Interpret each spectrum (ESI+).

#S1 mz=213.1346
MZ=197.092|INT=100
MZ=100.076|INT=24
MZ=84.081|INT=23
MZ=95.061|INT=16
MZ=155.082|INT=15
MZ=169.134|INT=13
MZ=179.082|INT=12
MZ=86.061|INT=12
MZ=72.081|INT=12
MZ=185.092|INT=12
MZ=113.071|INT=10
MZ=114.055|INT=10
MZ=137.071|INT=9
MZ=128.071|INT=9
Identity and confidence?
By mass alone: 169.134 C9H17N2O+, 155.082 C7H11N2O2+, 137.071 C7H9N2O+, 128.071 C6H10NO2+, 114.055 C5H8NO2+, 113.071 C5H9N2O+, 100.076 C5H10NO+, 95.061 C5H7N2+, 86.061 C4H8NO+, 84.081 C5H10N+, 72.081 C4H10N+. Formula: undetermined. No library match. Elutes at 1.3 min.

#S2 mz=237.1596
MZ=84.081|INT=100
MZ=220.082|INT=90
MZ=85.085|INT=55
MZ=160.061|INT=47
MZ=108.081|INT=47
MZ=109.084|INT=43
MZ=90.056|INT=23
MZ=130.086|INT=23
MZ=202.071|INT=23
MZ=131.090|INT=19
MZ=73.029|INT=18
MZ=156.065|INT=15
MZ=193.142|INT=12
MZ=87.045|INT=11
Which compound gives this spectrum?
Best ion formula, uncertain: C13H21N2O2+. Some main peaks are unassigned, so the spectrum may be mixed. Elutes at 1.3 min.

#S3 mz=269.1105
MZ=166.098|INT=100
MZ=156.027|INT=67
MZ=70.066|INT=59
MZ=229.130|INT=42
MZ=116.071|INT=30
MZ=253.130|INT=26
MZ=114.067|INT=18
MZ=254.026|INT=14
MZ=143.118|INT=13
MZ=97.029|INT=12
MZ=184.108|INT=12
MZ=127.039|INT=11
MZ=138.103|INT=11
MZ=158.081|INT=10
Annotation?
By mass alone: 166.098 C8H12N3O+, 158.081 C7H12NO3+, 143.118 C7H15N2O+, 138.103 C7H12N3+, 127.039 C6H7O3+, 116.071 C5H10NO2+, 97.029 C5H5O2+, 70.066 C4H8N+. Formula: undetermined. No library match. Elutes at 1.4 min.

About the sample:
Organism: Streptomyces pratensis
Mass spectrometer: Q Exactive
Extract: PBS
Genotype: wild type
Medium: SY
Study: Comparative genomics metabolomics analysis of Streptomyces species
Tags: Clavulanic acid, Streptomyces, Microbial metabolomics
